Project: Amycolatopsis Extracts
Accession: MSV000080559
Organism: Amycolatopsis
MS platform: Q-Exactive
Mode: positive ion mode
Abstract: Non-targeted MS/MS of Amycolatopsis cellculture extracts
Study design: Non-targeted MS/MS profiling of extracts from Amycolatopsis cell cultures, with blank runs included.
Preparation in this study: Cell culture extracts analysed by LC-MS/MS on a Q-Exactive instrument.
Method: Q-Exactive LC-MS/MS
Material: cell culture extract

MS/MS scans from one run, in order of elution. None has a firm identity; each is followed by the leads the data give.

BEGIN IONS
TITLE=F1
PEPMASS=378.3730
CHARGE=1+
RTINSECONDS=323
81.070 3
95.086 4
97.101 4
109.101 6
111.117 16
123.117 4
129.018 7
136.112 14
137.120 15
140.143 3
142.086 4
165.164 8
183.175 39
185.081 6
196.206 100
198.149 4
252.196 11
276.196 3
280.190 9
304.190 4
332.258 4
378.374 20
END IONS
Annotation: Tentative composition C25H48NO+. Confidence 0.60.
Assigned peaks: 95.086 = C7H11+; 97.101 = C7H13+; 109.101 = C8H13+; 111.117 = C8H15+; 136.112 = C9H14N+; 165.164 = C12H21+; 183.175 = C12H23O+; 196.206 = C13H26N+; 378.374 = C25H48NO+ precursor

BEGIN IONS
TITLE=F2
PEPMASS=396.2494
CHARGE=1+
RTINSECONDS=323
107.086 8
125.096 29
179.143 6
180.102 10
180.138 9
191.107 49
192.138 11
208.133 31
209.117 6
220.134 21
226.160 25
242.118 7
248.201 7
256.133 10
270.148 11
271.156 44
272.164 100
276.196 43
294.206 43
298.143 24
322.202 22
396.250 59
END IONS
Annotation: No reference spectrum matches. Ranked ion formulas (unconfirmed): C20H34N3O5+ (score 0.85, explains 83%). Top candidate: [M+H]+ of C20H33N3O5. If C20H34N3O5+: main product ions: 322.202 C18H28NO4+, 294.206 C17H28NO3+, 276.196 C17H26NO2+, 272.164 C17H22NO2+, 270.148 C17H20NO2+, 248.201 C16H26NO+, 220.134 C13H18NO2+, 209.117 C12H17O3+, 208.133 C12H18NO2+, 192.138 C12H18NO+, 191.107 C12H15O2+, 180.138 C11H18NO+, 180.102 C10H14NO2+, 179.143 C12H19O+, 125.096 C8H13O+, 107.086 C8H11+.

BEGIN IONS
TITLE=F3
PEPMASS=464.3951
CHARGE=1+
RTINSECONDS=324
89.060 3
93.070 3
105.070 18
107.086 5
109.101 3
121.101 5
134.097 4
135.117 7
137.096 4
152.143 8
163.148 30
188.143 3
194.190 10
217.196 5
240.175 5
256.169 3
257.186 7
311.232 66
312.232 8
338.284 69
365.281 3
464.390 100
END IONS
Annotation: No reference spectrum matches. No formula scored well. Small ions: 163.148 C12H19+, 152.143 C10H18N+, 137.096 C9H13O+, 135.117 C10H15+, 134.097 C9H12N+, 121.101 C9H13+, 107.086 C8H11+, 105.070 C8H9+.

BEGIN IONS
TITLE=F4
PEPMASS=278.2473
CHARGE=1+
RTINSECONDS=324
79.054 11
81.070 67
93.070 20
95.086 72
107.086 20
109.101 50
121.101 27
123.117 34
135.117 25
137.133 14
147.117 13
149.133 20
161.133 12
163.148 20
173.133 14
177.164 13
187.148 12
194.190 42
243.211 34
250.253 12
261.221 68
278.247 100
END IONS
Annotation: Tentatively the lipid FA 18:3 amide (C18H31NO, [M+H]+). Confidence 0.50.
Assigned peaks: 79.054 = C6H7+; 81.070 = C6H9+; 93.070 = C7H9+; 95.086 = C7H11+; 107.086 = C8H11+; 109.101 = C8H13+; 121.101 = C9H13+; 123.117 = C9H15+; 135.117 = C10H15+; 137.133 = C10H17+; 147.117 = C11H15+; 149.133 = C11H17+; 161.133 = C12H17+; 163.148 = C12H19+; 177.164 = C13H21+; 194.190 = C13H24N+ (C5H8O lost); 243.211 = C18H27+ (H2O + NH3 lost); 250.253 = C17H32N+ (CO lost); 261.221 = C18H29O+ (NH3 lost); 278.247 = C18H32NO+ precursor

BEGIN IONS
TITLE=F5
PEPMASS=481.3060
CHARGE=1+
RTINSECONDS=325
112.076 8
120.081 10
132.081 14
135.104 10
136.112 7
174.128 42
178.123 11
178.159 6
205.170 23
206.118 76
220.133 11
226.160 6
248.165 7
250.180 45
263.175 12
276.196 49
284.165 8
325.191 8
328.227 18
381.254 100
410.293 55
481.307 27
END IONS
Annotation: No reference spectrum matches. Ranked ion formulas (unconfirmed): C29H41N2O4+ (score 0.28, explains 100%). Small ions: 174.128 C12H16N+, 136.112 C9H14N+, 132.081 C9H10N+, 120.081 C8H10N+, 112.076 C6H10NO+.

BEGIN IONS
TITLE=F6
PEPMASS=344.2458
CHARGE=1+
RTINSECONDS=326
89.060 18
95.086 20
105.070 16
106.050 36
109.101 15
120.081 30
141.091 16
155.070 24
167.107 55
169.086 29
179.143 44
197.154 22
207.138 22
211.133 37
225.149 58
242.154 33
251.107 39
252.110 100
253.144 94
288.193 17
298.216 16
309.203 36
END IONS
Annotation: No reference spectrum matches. No formula scored well. Small ions: 120.081 C8H10N+, 109.101 C8H13+, 106.050 C3H8NO3+, 105.070 C8H9+, 95.086 C7H11+, 89.060 C4H9O2+. Often a marker: 120.081 (phenylalanine immonium), 89.060 (polyethylene glycol unit); isomers are possible.

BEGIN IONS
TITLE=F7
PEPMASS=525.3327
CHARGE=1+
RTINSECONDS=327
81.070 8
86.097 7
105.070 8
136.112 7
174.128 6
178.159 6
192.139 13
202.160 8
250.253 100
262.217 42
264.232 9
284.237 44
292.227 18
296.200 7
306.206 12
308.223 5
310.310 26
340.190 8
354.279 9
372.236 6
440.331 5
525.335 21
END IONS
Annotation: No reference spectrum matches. Ranked ion formulas (unconfirmed): C31H45N2O5+ (score 0.27, explains 97%). Small ions: 174.128 C12H16N+, 136.112 C9H14N+, 105.070 C8H9+, 86.097 C5H12N+, 81.070 C6H9+.

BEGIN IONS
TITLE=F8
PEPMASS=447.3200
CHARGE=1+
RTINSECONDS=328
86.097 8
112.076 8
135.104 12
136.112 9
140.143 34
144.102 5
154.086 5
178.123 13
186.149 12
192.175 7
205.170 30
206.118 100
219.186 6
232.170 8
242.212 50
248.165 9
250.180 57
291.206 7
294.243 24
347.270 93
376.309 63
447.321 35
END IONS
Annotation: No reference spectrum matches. Ranked ion formulas (unconfirmed): C26H43N2O4+ (score 0.16, explains 100%). Small ions: 140.143 C9H18N+, 136.112 C9H14N+, 86.097 C5H12N+.

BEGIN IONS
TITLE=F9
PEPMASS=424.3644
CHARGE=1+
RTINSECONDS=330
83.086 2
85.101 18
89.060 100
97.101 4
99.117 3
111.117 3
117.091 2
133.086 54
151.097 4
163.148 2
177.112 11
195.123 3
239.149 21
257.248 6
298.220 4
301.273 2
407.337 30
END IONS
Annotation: [M+NH4]+ of C22H46O6; probably Laureth-5, CCCCCCCCCCCCOCCOCCOCCOCCOCCO or a near isomer. Confidence 0.82.
Ranked candidates for C22H46O6 [M+NH4]+: Laureth-5, CCCCCCCCCCCCOCCOCCOCCOCCOCCO 82%; something else 18%
Assigned peaks: 85.101 = C6H13+; 239.149 = C10H23O6+; 407.337 = C22H47O6+ (NH3 lost)

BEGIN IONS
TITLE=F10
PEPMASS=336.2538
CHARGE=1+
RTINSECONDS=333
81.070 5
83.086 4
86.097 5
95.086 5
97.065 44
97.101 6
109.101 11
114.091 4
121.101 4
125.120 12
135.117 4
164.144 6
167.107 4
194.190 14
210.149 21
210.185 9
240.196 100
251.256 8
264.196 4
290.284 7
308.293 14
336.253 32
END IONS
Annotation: C20H34NO3+; most likely C20H33NO3 as [M+H]+. No structure assigned. Confidence 0.84.
Assigned peaks: 81.070 = C6H9+; 83.086 = C6H11+; 86.097 = C5H12N+; 95.086 = C7H11+; 97.065 = C6H9O+; 97.101 = C7H13+; 109.101 = C8H13+; 114.091 = C6H12NO+; 164.144 = C11H18N+; 167.107 = C10H15O2+; 194.190 = C13H24N+; 210.149 = C12H20NO2+; 210.185 = C13H24NO+; 240.196 = C14H26NO2+ (C6H8O lost); 336.253 = C20H34NO3+ precursor

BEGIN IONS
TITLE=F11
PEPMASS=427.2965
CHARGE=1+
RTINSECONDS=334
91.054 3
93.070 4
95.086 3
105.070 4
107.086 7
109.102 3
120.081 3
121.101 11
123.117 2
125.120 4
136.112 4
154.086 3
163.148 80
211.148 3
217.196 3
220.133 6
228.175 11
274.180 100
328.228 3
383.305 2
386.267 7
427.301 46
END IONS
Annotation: C26H39N2O3+; most likely C26H38N2O3 as [M+H]+. No structure assigned. Confidence 0.81.
Assigned peaks: 93.070 = C7H9+; 107.086 = C8H11+; 121.101 = C9H13+; 163.148 = C12H19+; 220.133 = C13H18NO2+; 228.175 = C16H22N+; 274.180 = C17H24NO2+; 386.267 = C24H36NO3+ (C2H3N lost)

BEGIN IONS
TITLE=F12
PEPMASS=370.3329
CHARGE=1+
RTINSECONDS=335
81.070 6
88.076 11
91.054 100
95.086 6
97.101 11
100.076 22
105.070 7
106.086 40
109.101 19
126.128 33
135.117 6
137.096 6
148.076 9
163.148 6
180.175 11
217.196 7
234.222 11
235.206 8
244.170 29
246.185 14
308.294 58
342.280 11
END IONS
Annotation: Tentative composition C22H44NO3+. Confidence 0.61.
Assigned peaks: 81.070 = C6H9+; 88.076 = C4H10NO+; 91.054 = C7H7+; 95.086 = C7H11+; 97.101 = C7H13+; 100.076 = C5H10NO+; 105.070 = C8H9+; 106.086 = C4H12NO2+; 109.101 = C8H13+; 126.128 = C8H16N+; 135.117 = C10H15+; 137.096 = C9H13O+; 163.148 = C12H19+; 180.175 = C12H22N+; 308.294 = C20H38NO+ (C2H6O2 lost)

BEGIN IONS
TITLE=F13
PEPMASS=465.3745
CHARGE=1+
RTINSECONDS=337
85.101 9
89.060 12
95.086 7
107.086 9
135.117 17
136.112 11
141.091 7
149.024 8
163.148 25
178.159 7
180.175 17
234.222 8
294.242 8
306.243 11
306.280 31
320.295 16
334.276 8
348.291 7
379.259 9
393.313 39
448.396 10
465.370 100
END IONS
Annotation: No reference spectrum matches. No formula scored well. Small ions: 163.148 C12H19+, 141.091 C8H13O2+, 136.112 C9H14N+, 135.117 C10H15+, 107.086 C8H11+, 95.086 C7H11+, 89.060 C4H9O2+, 85.101 C6H13+. Often a marker: 89.060 (polyethylene glycol unit); isomers are possible.

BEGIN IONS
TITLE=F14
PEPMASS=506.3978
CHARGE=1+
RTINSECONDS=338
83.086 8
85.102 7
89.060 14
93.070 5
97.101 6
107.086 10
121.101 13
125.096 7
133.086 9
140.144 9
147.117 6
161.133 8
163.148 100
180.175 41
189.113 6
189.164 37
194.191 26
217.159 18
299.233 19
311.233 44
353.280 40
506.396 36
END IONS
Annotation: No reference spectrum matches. No formula scored well. Small ions: 163.148 C12H19+, 161.133 C12H17+, 147.117 C11H15+, 140.144 C9H18N+, 133.086 C6H13O3+, 121.101 C9H13+, 107.086 C8H11+, 97.101 C7H13+, 93.070 C7H9+, 89.060 C4H9O2+, 85.102 C6H13+, 83.086 C6H11+.

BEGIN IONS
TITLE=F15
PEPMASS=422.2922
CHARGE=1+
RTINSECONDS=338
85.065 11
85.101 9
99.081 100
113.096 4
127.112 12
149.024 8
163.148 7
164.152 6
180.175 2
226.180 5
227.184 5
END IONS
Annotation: Tentative composition C24H40NO5+. A better scan would help confirm this. Confidence 0.69.
Assigned peaks: 85.065 = C5H9O+; 85.101 = C6H13+; 99.081 = C6H11O+; 127.112 = C8H15O+; 149.024 = C8H5O3+; 163.148 = C12H19+; 226.180 = C13H24NO2+
